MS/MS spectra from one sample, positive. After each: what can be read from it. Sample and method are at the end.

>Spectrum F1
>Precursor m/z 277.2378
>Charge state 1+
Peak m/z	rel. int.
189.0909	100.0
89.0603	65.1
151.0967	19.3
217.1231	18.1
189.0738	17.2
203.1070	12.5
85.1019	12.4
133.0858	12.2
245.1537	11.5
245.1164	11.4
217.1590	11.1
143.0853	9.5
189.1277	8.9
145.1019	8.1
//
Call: Composition C15H33O4+; not identified further. Some main peaks are unassigned, so the spectrum may be mixed. Eluted at 340 s.

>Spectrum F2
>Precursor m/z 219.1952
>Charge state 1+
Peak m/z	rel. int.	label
89.0604	100.0
201.1643	30.2
161.1326	28.2
101.0967	21.5	C6H13O+ loss of C6H14O2
159.1171	14.9
107.0709	14.7	C4H11O3+ loss of C8H16
145.1014	11.5
83.0863	11.5	C6H11+ loss of C6H16O3
119.0858	11.1
173.1331	9.7
133.1017	9.5
105.0705	7.3
121.1015	6.9	C9H13+ loss of C3H14O3
201.1281	6.8
//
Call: Tentatively 1-[2-(2-butoxyethoxy)ethoxy]butane, CCCCOCCOCCOCCCC or a related isomer (C12H26O3, [M+H]+). Likely class: Organooxygen compounds. (p = 0.50). Eluted at 341 s.

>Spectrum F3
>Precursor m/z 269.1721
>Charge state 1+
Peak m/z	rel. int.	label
83.0863	100.0	C6H11+ loss of C7H15NaO4
269.1726	85.3	precursor
151.1121	57.5	C10H15O+ loss of C3H11NaO3
133.1015	45.2	C10H13+ loss of C3H13NaO4
93.0706	27.5	C7H9+ loss of C6H17NaO4
169.1224	27.4	C10H17O2+ loss of C3H9NaO2
109.1016	25.7	C8H13+ loss of C5H13NaO4
107.0860	23.2	C8H11+ loss of C5H15NaO4
187.1331	17.6	C10H19O3+ loss of C3H7NaO
123.1174	15.7	C9H15+ loss of C4H11NaO4
81.0707	13.6	C6H9+ loss of C7H17NaO4
95.0861	13.6	C7H11+ loss of C6H15NaO4
121.1015	11.0	C9H13+ loss of C4H13NaO4
91.0548	10.8	C7H7+ loss of C6H19NaO4
//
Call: C13H26NaO4+; most likely C13H26O4 as [M+Na]+. No structure assigned. This ion alone may not settle the call. (p = 0.86). Eluted at 342 s.

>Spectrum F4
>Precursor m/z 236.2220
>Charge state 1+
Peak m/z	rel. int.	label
89.0604	100.0
145.1225	31.7
219.1958	29.3	C12H27O3+ loss of NH3
107.0707	22.7	C4H11O3+ loss of C8H19N
163.1332	21.9	C8H19O3+ loss of C4H11N
101.0968	21.8	C6H13O+ loss of C6H17NO2
83.0862	12.0	C6H11+ loss of C6H19NO3
218.1627	4.3
//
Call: [M+NH4]+ of C12H26O3, probably 1-[2-(2-butoxyethoxy)ethoxy]butane, CCCCOCCOCCOCCCC. Likely class: Organooxygen compounds. (p = 0.80). Eluted at 342 s.
Possible structures for C12H26O3 [M+NH4]+ (probability): 1-[2-(2-butoxyethoxy)ethoxy]butane, CCCCOCCOCCOCCCC (80%); other (20%)

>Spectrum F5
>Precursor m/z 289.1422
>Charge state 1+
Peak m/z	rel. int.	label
289.1410	100.0	precursor
229.1226	9.2	C15H17O2+ loss of H5NaO2
215.1434	8.2	C15H19O+ loss of H3NaO3
257.1539	7.3
215.1074	6.7	C14H15O2+ loss of CH7NaO2
257.1183	6.6
229.1587	5.9
173.0965	5.3	C12H13O+ loss of C3H9NaO3
159.1169	5.1	C12H15+ loss of C3H7NaO4
271.1685	5.1
271.2048	4.5
121.1016	4.4	C9H13+ loss of C6H9NaO4
201.1280	4.4	C14H17O+ loss of CH5NaO3
173.1330	4.3	C13H17+ loss of C2H5NaO4
//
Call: Ion formula probably C15H22NaO4+. This scan alone may not settle the call. (p = 0.87). Eluted at 343 s.

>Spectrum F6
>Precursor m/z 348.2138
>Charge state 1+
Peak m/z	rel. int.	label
348.2155	100.0	precursor
145.0862	27.2	C7H13O3+
103.0396	10.9	C4H7O3+
127.0756	8.8	C7H11O2+
85.0655	6.7	C5H9O+
313.1815	6.1
196.0591	3.4	C7H11NNaO4+ loss of C11H20
123.1173	3.2	C9H15+
136.0372	2.8	C5H7NNaO2+
168.0635	2.8	C6H11NNaO3+ loss of C12H20O
126.0529	2.7	C4H9NNaO2+
150.0530	2.5	C6H9NNaO2+ loss of C12H22O2
271.1732	2.4
271.1327	2.3
//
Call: Ion formula probably C18H31NNaO4+. This ion alone may not settle the call. (p = 0.72). Eluted at 346 s.

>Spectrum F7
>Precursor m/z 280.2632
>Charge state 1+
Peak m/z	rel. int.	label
81.0706	100.0	C6H9+ loss of C12H25NO
95.0861	98.2	C7H11+ loss of C11H23NO
245.2266	73.9	C18H29+ loss of H2O + NH3
109.1016	65.3	C8H13+ loss of C10H21NO
263.2371	58.1	C18H31O+ loss of NH3
83.0862	49.8	C6H11+ loss of C12H23NO
133.1014	38.1	C10H13+ loss of C8H21NO
280.2636	36.0	precursor
97.1017	35.2	C7H13+ loss of C11H21NO
121.1015	32.6	C9H13+ loss of C9H21NO
147.1171	31.4	C11H15+ loss of C7H19NO
123.1170	29.9	C9H15+ loss of C9H19NO
161.1323	27.3
119.0859	26.5	C9H11+ loss of C9H23NO
//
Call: Likely the lipid FA 18:2 amide (C18H33NO, [M+H]+). (p = 0.79). Eluted at 350 s.

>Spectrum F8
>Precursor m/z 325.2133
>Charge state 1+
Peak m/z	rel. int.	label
131.1069	100.0	C7H15O2+ loss of C8H19O3P
213.0890	62.1	C7H18O5P+ loss of C8H16
251.1434	37.4
82.9899	12.1	H4O3P+
123.0209	9.8	C3H8O3P+
293.1550	6.9
233.1546	4.4
81.0708	4.3	C6H9+
95.0864	4.2	C7H11+
99.0814	3.8
135.1180	3.6
265.1215	3.1
109.1021	3.1
187.1484	3.0
//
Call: Ion formula probably C15H34O5P+. (p = 0.78). Eluted at 350 s.

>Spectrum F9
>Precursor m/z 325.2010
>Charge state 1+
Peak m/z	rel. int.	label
209.1174	100.0	C12H17O3+ loss of C6H12O2
237.1123	88.6	C13H17O4+ loss of C5H12O
269.1386	18.5	C14H21O5+ loss of C4H8
293.1754	10.5	C17H25O4+ loss of CH4O
153.0549	9.2	C8H9O3+ loss of C10H20O2
191.1068	6.2	C12H15O2+ loss of C6H14O3
111.0445	5.3	C6H7O2+
131.1068	5.2	C7H15O2+ loss of C11H14O3
181.0500	4.9	C9H9O4+ loss of C9H20O
233.1537	3.4
181.1225	3.2
213.0892	2.9
187.1485	2.9
115.0394	2.7
//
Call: C18H29O5+; most likely C18H28O5 as [M+H]+. No structure assigned. (p = 0.83). Eluted at 352 s.

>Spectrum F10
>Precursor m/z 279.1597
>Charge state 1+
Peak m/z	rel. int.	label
205.1226	100.0	C13H17O2+ loss of C3H6O2
247.1332	30.1	C15H19O3+ loss of CH4O
219.1384	11.1	C14H19O2+ loss of C2H4O2
247.1696	7.2
163.1122	6.8	C11H15O+ loss of C5H8O3
219.1736	5.7
163.0755	5.5	C10H11O2+ loss of C6H12O2
279.1562	3.3
145.1010	3.1
95.0859	2.6
201.1636	2.6
159.1171	2.4
173.1324	2.3
177.1273	2.2
//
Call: C16H23O4+; most likely C16H22O4 as [M+H]+. No structure assigned. (p = 0.90). Eluted at 360 s.

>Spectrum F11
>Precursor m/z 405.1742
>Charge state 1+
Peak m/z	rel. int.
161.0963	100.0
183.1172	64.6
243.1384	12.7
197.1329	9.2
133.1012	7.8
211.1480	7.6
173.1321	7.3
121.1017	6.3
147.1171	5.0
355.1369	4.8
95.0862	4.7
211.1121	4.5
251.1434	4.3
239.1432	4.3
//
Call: Tentative formulas, best first: C20H26FN4O2S+ (100% of fragment height); C18H29O10+ (88% of fragment height); C23H25N4OS+ (92% of fragment height). The first would be C20H25FN4O2S as [M+H]+. If C20H26FN4O2S+: assigned ions: 251.1434 C18H19O+, 243.1384 C16H19O2+, 239.1432 C17H19O+, 211.1480 C16H19+, 211.1121 C15H15O+, 197.1329 C15H17+, 183.1172 C14H15+, 161.0963 C11H13O+, 147.1171 C11H15+, 133.1012 C10H13+, 121.1017 C9H13+, 95.0862 C7H11+. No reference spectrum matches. Eluted at 361 s.

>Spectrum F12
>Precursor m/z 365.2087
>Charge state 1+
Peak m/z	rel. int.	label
365.2119	100.0	precursor
347.1997	27.2
316.1816	16.9
241.1236	15.6	C16H17O2+ loss of C8H12O
332.1794	14.1	C23H24O2+•
107.0860	11.5	C8H11+
255.1384	10.7	C17H19O2+ loss of C7H10O
125.0964	10.3	C8H13O+
111.0810	9.3	C7H11O+
209.0961	8.6	C15H13O+ loss of C9H16O2
197.0967	7.9	C14H13O+ loss of C10H16O2
281.1536	7.5	C19H21O2+ loss of C5H8O
83.0862	7.3	C6H11+
225.0910	7.0	C15H13O2+ loss of C9H16O
//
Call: Ion formula probably C24H29O3+. (p = 0.61). Eluted at 361 s.

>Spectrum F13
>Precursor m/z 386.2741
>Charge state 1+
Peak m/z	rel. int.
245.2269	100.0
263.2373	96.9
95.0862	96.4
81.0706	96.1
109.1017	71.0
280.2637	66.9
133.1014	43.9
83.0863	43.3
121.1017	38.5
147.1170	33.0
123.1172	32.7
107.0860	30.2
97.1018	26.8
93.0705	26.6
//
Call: Fragments with one fitting formula: 147.1170 C11H15+, 133.1014 C10H13+, 123.1172 C9H15+, 121.1017 C9H13+, 109.1017 C8H13+, 107.0860 C8H11+, 97.1018 C7H13+, 95.0862 C7H11+, 93.0705 C7H9+, 83.0863 C6H11+, 81.0706 C6H9+. Tentative formulas, best first: C21H40NO3S+ (100% of fragment height). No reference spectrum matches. Eluted at 366 s.

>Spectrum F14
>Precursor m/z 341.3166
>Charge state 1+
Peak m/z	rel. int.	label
279.2324	100.0
296.2592	79.9	C18H34NO2+ loss of C2H7N
95.0862	28.9	C7H11+
153.1275	28.5	C10H17O+ loss of C10H24N2O
261.2217	25.4
81.0707	23.2	C6H9+
135.1172	20.4	C10H15+
121.1015	18.6	C9H13+
109.1020	16.0	C8H13+
107.0867	15.5	C8H11+
93.0709	13.2	C7H9+
233.2278	10.5	C17H29+ loss of C3H12N2O2
281.1558	10.4
83.0865	9.3	C6H11+
//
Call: C20H41N2O2+; most likely C20H40N2O2 as [M+H]+. No structure assigned. This scan alone may not settle the call. (p = 0.72). Eluted at 366 s.

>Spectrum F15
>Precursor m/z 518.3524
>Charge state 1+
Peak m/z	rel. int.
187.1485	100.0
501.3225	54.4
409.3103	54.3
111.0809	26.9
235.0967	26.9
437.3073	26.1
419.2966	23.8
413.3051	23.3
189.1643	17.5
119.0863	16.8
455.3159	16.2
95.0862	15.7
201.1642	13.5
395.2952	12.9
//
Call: Fragments with one fitting formula: 119.0863 C9H11+, 111.0809 C7H11O+, 95.0862 C7H11+. No formula scored well. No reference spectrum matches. Eluted at 366 s.

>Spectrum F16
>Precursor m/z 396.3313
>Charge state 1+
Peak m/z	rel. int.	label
89.0604	100.0	C4H9O2+
133.0862	56.5	C6H13O3+
379.3061	26.5	C20H43O6+ loss of NH3
85.1019	23.0	C6H13+
239.1491	19.1	C10H23O6+ loss of C10H23N
177.1124	8.3	C8H17O4+
229.2177	5.4
151.0975	5.0	C6H15O4+
83.0861	2.7
335.2829	2.3
195.1232	2.3
287.1675	2.2
141.1639	2.1
87.0450	1.8
//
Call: Tentatively 2-[2-[2-[2-(2-decoxyethoxy)ethoxy]ethoxy]ethoxy]ethanol, CCCCCCCCCCOCCOCCOCCOCCOCCO or a related isomer (C20H42O6, [M+NH4]+). Likely class: Organooxygen compounds. (p = 0.51). Eluted at 366 s.
Possible structures for C20H42O6 [M+NH4]+ (probability): 2-[2-[2-[2-(2-decoxyethoxy)ethoxy]ethoxy]ethoxy]ethanol, CCCCCCCCCCOCCOCCOCCOCCOCCO (51%); CCCCC(C)CCCCOCCOCCOCCOCCOCCO (6%); CCCCCCC(C)CCOCCOCCOCCOCCOCCO (5%); CC(C)CCCCCCCOCCOCCOCCOCCOCCO (4%); CCCCCC(C)CCCOCCOCCOCCOCCOCCO (4%); other (30%)

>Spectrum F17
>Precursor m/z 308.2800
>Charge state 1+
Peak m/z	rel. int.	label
89.0603	100.0
151.0967	76.9	C6H15O4+ loss of C10H23N
85.1019	24.6	C6H13+
133.0861	24.6
291.2533	12.2	C16H35O4+ loss of NH3
107.0706	4.0	C4H11O3+
83.0863	1.9
291.1983	1.4
99.1177	1.3
229.2173	1.3
//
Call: Tentatively 2-[2-(2-decoxyethoxy)ethoxy]ethanol, CCCCCCCCCCOCCOCCOCCO or a related isomer (C16H34O4, [M+NH4]+). (p = 0.56). Eluted at 368 s.
Possible structures for C16H34O4 [M+NH4]+ (probability): 2-[2-(2-decoxyethoxy)ethoxy]ethanol, CCCCCCCCCCOCCOCCOCCO (56%); 2-[2-[2-(8-methylnonoxy)ethoxy]ethoxy]ethanol, CC(C)CCCCCCCOCCOCCOCCO (11%); other (33%)

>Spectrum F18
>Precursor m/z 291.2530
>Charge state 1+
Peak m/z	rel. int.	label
89.0604	100.0
151.0968	27.7	C6H15O4+ loss of C10H20
85.1019	24.2	C6H13+
133.0862	17.9
231.1385	12.8
107.0708	4.6	C4H11O3+ loss of C12H24O
213.1278	4.5
259.1337	3.5
217.1232	2.8
203.0894	2.5
259.1700	2.5
83.0863	2.3
231.1748	2.2
217.1046	1.4
//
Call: Tentatively 2-[2-(2-decoxyethoxy)ethoxy]ethanol, CCCCCCCCCCOCCOCCOCCO or a related isomer (C16H34O4, [M+H]+). Likely class: Organooxygen compounds. (p = 0.52). Eluted at 369 s.
Possible structures for C16H34O4 [M+H]+ (probability): 2-[2-(2-decoxyethoxy)ethoxy]ethanol, CCCCCCCCCCOCCOCCOCCO (52%); 2-[2-[2-(8-methylnonoxy)ethoxy]ethoxy]ethanol, CC(C)CCCCCCCOCCOCCOCCO (7%); 2-[2-[2-(3-methylnonoxy)ethoxy]ethoxy]ethanol, CCCCCCC(C)CCOCCOCCOCCO (3%); 2-[2-[2-(7-methylnonoxy)ethoxy]ethoxy]ethanol, CCC(C)CCCCCCOCCOCCOCCO (3%); other (35%)

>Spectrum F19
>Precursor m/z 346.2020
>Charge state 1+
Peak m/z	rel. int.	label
265.1226	100.0	C18H17O2+ loss of C2H11NO2
297.1489	49.6	C19H21O3+ loss of CH7NO
223.1120	47.1
237.1281	4.0	C17H17O+ loss of C3H11NO3
255.1371	1.8
247.1703	1.5
268.1799	1.3
269.1553	1.2
//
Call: C20H28NO4+; most likely C20H24O4 as [M+NH4]+. No structure assigned. (p = 0.90). Eluted at 376 s.

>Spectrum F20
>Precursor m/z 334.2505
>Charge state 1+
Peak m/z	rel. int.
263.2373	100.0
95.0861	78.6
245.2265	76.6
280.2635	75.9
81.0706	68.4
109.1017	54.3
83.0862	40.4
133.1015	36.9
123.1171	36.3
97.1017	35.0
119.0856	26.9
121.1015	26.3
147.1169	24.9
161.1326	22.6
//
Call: Fragments with one fitting formula: 161.1326 C12H17+, 147.1169 C11H15+, 133.1015 C10H13+, 123.1171 C9H15+, 121.1015 C9H13+, 119.0856 C9H11+, 109.1017 C8H13+, 97.1017 C7H13+, 95.0861 C7H11+, 83.0862 C6H11+, 81.0706 C6H9+. No formula scored well. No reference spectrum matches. Eluted at 377 s.

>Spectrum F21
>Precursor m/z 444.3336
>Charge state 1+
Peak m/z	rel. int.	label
315.1805	100.0	C16H27O6+ loss of C8H19N
121.0651	60.8	C8H9O+
89.0604	56.3
133.0861	53.5
165.0912	41.7	C10H13O2+
427.3050	26.6
209.1177	20.2	C12H17O3+
277.2161	19.9
233.1909	18.1	C16H25O+
147.0810	8.6	C10H11O+
93.0705	8.5	C7H9+
177.1123	5.6
149.0968	5.1	C10H13O+
227.1282	5.1	C12H19O4+
//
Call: [M+NH4]+ of C24H42O6, probably CC(C)(C)CC(C)(C)c1ccc(OCCOCCOCCOCCOCCO)cc1. Likely class: Benzene and substituted derivatives. (p = 0.76). Eluted at 378 s.
Possible structures for C24H42O6 [M+NH4]+ (probability): CC(C)(C)CC(C)(C)c1ccc(OCCOCCOCCOCCOCCO)cc1 (76%); other (24%)

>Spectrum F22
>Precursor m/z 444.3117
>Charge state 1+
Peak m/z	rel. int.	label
199.0731	100.0	C6H16O5P+
299.1619	84.5	C12H28O6P+ loss of C8H19NO
399.2520	49.5	C18H40O7P+ loss of C2H7N
101.0967	23.9	C6H13O+
83.0860	16.9	C6H11+
98.9851	13.4	H4O4P+
143.0112	12.6	C2H8O5P+
299.1941	6.3
133.1020	4.6	C10H13+
309.3010	4.4
315.1824	3.8
134.8308	3.6
157.1020	3.3
133.0768	3.2
//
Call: C20H47NO7P+; most likely C20H43O7P as [M+NH4]+. No structure assigned. (p = 0.83). Eluted at 384 s.
Possible structures for C20H43O7P [M+NH4]+ (probability): CCCCCCOCCOP(=O)(OCCOCCCC)OCCOCCCC (in silico) (10%); other (90%)

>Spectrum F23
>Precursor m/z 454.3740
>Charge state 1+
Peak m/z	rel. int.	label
89.0604	100.0	C4H9O2+
85.1019	65.6	C6H13+
133.0864	19.7	C6H13O3+
229.2172	15.7	C14H29O2+
87.0449	15.4	C4H7O2+
273.2429	14.4
117.0915	11.9	C6H13O2+
131.1073	11.9	C7H15O2+
185.1912	9.9	C12H25O+
437.3473	9.4	C23H49O7+ loss of NH3
141.1639	7.7	C10H21+
83.0862	6.7	C6H11+
99.1173	6.2	C7H15+
103.0760	5.7	C5H11O2+
//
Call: Tentatively CCCCCCCCCCCOCCOCCOCCOCCOCCOCCO or a related isomer (C23H48O7, [M+NH4]+). Likely class: Organooxygen compounds. (p = 0.51). Eluted at 388 s.

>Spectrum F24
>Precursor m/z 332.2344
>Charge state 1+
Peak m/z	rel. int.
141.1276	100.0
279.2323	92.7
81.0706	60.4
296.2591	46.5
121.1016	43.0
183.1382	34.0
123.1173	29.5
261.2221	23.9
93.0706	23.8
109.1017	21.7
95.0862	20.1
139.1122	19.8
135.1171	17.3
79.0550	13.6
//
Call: Neutral losses: HCl to 296.2591. Fragments with one fitting formula: 139.1122 C9H15O+, 135.1171 C10H15+, 123.1173 C9H15+, 121.1016 C9H13+, 109.1017 C8H13+, 95.0862 C7H11+, 93.0706 C7H9+, 81.0706 C6H9+, 79.0550 C6H7+. No formula scored well. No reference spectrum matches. Eluted at 389 s.

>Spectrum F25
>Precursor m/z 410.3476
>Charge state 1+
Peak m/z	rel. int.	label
89.0603	100.0
85.1019	35.6	C6H13+
229.2165	20.6
393.3212	13.0	C21H45O6+ loss of NH3
131.1069	11.8	C7H15O2+
177.1122	6.5
87.0447	6.1	C4H7O2+
83.0863	5.9	C6H11+
133.0863	4.9
287.2587	4.4
147.1017	3.6
273.2435	2.6
99.1173	2.5
117.0914	2.3
//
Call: Tentatively 2-[2-[2-[2-(2-undecoxyethoxy)ethoxy]ethoxy]ethoxy]ethanol, CCCCCCCCCCCOCCOCCOCCOCCOCCO or a related isomer (C21H44O6, [M+NH4]+). (p = 0.51). Eluted at 390 s.

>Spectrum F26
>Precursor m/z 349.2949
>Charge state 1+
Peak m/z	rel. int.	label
85.1018	100.0	C6H13+
89.0604	77.1
133.0862	21.2
87.0447	11.1	C4H7O2+
83.0861	9.6	C6H11+
99.1174	6.5	C7H15+
141.1640	6.3	C10H21+
117.0915	6.0	C6H13O2+
97.1017	4.7	C7H13+
185.1904	4.6	C12H25O+ loss of C7H16O4
103.0760	4.6	C5H11O2+
349.2959	3.8	precursor
273.2436	3.3
191.1281	2.9
//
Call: C19H41O5+; most likely C19H40O5 as [M+H]+. No structure assigned. Likely class: Organooxygen compounds. (p = 1.00). Eluted at 393 s.
Possible structures for C19H40O5 [M+H]+ (probability): CCCCCCCCCCOCCOCCOCCOCC(C)O (in silico) (8%); CCCCCCCCCCOCC(C)OCCOCCOCCO (in silico) (3%); CCCCCCCCCCOCCOCCOCCOCCCO (in silico) (3%); other (86%)

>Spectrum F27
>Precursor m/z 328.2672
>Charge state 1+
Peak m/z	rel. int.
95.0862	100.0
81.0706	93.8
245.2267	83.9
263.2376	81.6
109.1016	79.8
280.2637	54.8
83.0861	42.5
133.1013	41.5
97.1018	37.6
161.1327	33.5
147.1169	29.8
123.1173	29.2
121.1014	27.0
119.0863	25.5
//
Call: Neutral losses: CH4S to 280.2637. Tentative formulas, best first: C19H38NOS+ (100% of fragment height). The first would be C19H37NOS as [M+H]+. If C19H38NOS+: fragments: 280.2637 C18H34NO+, 263.2376 C18H31O+, 245.2267 C18H29+, 161.1327 C12H17+, 147.1169 C11H15+, 133.1013 C10H13+, 123.1173 C9H15+, 121.1014 C9H13+, 119.0863 C9H11+, 109.1016 C8H13+, 97.1018 C7H13+, 95.0862 C7H11+, 83.0861 C6H11+, 81.0706 C6H9+. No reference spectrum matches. Eluted at 393 s.

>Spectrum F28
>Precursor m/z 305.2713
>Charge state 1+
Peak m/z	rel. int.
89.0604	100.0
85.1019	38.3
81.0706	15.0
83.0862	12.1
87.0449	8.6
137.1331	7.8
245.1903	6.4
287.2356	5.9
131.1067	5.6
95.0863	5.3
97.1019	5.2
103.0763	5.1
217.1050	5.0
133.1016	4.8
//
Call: Fragments with one fitting formula: 103.0763 C5H11O2+, 97.1019 C7H13+, 95.0863 C7H11+, 89.0604 C4H9O2+, 87.0449 C4H7O2+, 85.1019 C6H13+, 83.0862 C6H11+, 81.0706 C6H9+. Often a marker: 89.0604 (polyethylene glycol unit); isomers are possible. No formula scored well. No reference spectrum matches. Eluted at 398 s.

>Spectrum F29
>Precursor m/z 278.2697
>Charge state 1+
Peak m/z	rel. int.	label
85.1019	100.0	C6H13+ loss of C9H23NO3
103.0759	24.2	C5H11O2+ loss of C10H25NO
87.0810	21.2	C5H11O+ loss of C10H25NO2
261.2436	15.2	C15H33O3+ loss of NH3
243.2326	14.9	C15H31O2+ loss of H2O + NH3
99.1172	10.5	C7H15+ loss of C8H21NO3
141.1642	9.7	C10H21+ loss of C5H15NO3
95.0862	6.2	C7H11+ loss of C8H25NO3
185.1902	5.1	C12H25O+ loss of C3H11NO2
81.0707	5.1	C6H9+ loss of C9H27NO3
83.0865	4.2	C6H11+ loss of C9H25NO3
135.1176	3.7
261.2194	3.4
109.1018	3.0
//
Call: C15H36NO3+; most likely C15H32O3 as [M+NH4]+. No structure assigned. (p = 0.84). Eluted at 401 s.
Possible structures for C15H32O3 [M+NH4]+ (probability): CCCCCCCCCCOCCOCC(C)O (in silico) (19%); other (81%)

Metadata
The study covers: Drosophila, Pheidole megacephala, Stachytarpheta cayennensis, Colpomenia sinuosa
MS platform: Q Exactive
Method: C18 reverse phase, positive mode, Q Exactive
Latitude and longitude as deposited: 21.64 N, 158.06 W
Extract: methanol (100%)
Material: seawater dissolved organic matter
Study: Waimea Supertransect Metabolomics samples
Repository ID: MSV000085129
